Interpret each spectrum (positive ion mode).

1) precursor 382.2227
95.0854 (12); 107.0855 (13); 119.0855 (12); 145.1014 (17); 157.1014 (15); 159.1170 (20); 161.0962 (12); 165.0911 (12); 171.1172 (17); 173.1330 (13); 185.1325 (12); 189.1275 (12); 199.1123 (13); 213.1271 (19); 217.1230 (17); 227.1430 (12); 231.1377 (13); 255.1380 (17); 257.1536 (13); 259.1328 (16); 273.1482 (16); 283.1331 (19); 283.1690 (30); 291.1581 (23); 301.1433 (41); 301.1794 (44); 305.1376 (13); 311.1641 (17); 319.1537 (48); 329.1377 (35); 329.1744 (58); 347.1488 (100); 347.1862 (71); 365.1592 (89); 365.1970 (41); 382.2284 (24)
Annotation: Losses from the precursor: NH3 to 365.1970, H2O + NH3 to 347.1862, C3H9NO2 to 291.1581. Assigned ions: 365.1970 C20H29O6+, 347.1862 C20H27O5+, 329.1744 C20H25O4+, 319.1537 C18H23O5+, 301.1794 C19H25O3+, 301.1433 C18H21O4+. Ion C20H32NO6+, likely [M+NH4]+ of C20H28O6; structure open. Observed at 6.1 min.

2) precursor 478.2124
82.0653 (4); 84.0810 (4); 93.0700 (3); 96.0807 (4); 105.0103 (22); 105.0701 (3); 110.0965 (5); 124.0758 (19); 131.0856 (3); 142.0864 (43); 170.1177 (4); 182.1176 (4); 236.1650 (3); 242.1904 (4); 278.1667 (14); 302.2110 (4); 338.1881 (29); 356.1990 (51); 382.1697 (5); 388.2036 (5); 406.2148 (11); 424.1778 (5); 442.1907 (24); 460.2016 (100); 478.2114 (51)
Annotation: Losses from the precursor: H2O to 460.2016, 2 H2O to 442.1907. Small ions: 142.0864 C7H12NO2+, 124.0758 C7H10NO+. Formula candidates: C23H38Cl2NO5+, score 0.12. Observed at 6.2 min.

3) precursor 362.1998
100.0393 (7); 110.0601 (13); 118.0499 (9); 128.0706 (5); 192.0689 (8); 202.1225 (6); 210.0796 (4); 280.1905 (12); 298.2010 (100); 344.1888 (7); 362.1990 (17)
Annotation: Small ions: 118.0499 C4H8NO3+, 110.0601 C6H8NO+, 100.0393 C4H6NO2+. Formula candidates: C17H32NO5S+, score 0.74. If right, neutral C17H31NO5S, [M+H]+. Observed at 6.2 min.

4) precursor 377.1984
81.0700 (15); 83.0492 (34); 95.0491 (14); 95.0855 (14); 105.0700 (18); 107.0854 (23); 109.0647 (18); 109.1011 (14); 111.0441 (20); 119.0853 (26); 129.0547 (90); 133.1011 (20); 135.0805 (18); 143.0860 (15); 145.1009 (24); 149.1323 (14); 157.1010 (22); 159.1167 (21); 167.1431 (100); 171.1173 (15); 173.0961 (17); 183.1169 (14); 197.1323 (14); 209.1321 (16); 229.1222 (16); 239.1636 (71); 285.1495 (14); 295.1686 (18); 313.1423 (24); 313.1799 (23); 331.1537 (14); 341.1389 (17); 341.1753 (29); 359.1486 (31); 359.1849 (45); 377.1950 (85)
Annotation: Assigned ions: 359.1849 C21H27O5+, 341.1753 C21H25O4+, 239.1636 C14H23O3+, 167.1431 C11H19O+, 129.0547 C6H9O3+, 83.0492 C5H7O+. Ion formula probably C21H29O6+. Observed at 6.2 min.

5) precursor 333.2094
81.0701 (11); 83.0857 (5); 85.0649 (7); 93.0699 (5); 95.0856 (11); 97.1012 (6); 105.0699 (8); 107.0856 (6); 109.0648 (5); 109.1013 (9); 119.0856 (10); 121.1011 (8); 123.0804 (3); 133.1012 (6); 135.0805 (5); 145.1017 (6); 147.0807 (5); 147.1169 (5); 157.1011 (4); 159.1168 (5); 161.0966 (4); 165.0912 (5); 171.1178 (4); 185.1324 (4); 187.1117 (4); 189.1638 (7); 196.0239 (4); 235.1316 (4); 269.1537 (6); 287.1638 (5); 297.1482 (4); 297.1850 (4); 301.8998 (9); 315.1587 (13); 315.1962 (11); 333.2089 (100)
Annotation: Small ions: 119.0856 C9H11+, 95.0856 C7H11+, 81.0701 C6H9+. Observed at 6.2 min.

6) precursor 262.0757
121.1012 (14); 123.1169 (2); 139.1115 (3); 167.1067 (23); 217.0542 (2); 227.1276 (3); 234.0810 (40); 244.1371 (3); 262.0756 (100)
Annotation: Reads as metal adduct ion. Observed at 6.2 min.

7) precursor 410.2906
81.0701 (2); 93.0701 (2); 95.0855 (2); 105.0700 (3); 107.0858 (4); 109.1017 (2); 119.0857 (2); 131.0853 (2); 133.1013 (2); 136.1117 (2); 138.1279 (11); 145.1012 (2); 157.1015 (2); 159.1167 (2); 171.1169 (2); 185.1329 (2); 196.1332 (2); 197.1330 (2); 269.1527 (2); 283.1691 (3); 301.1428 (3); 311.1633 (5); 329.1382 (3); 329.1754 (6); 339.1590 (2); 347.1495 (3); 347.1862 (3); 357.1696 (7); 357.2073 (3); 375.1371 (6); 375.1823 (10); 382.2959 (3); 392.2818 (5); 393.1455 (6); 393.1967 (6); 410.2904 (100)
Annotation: Losses from the precursor: CO to 382.2959. Ion formula probably C23H40NO5+. The call may need more than this one scan. Observed at 6.2 min.

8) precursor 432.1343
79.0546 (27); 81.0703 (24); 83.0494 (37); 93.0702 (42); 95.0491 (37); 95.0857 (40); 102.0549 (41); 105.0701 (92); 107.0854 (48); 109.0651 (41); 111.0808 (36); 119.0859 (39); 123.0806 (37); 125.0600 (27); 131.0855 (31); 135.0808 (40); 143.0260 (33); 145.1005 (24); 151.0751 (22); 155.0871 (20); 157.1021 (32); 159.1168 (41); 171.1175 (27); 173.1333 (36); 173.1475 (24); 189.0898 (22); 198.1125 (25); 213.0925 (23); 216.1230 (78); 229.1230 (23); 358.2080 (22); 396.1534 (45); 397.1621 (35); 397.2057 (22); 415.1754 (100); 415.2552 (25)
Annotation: Small ions: 107.0854 C8H11+, 105.0701 C8H9+, 93.0702 C7H9+. Observed at 6.2 min.

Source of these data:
Source given for the study: environmental samples
Mass spectrometer: Q Exactive
Study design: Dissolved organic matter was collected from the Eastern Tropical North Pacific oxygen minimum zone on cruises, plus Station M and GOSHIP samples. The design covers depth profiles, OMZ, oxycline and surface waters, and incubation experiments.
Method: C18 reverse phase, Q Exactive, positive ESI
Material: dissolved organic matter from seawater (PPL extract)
Extract: solid phase extraction (PPL), methanol
Project: Lab ETNP 2017 and 2018
